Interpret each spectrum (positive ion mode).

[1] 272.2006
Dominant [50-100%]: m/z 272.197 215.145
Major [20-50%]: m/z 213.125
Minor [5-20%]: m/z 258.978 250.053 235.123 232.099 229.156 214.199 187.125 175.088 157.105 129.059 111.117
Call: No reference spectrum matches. No confident formula. Losses from the precursor: C3H9N to 213.125. Small ions: 111.117 C8H15+. Retention 3.5 min.

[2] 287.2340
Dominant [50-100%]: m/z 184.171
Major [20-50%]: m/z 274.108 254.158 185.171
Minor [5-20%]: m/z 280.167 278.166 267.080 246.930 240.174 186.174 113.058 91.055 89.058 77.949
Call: Best ion formula, uncertain: C15H31N2O3+. A better scan would help confirm this. Some main peaks are unassigned, so the spectrum may be mixed. Retention 3.4 min.

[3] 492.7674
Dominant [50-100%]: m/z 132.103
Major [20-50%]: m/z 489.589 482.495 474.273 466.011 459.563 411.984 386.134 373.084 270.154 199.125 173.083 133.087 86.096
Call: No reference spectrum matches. No confident formula. Small ions: 132.103 C6H14NO2+, 86.096 C5H12N+. Possible markers: 86.096 (leucine or isoleucine immonium). Retention 3.5 min.

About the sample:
Source: Homo sapiens
Mass spectrometer: maXis
Run details: clinical group: healthy; extract: ethanol-water (1:1); material: hand skin swab; method: C18 reverse phase, ESI positive, maXis
Project: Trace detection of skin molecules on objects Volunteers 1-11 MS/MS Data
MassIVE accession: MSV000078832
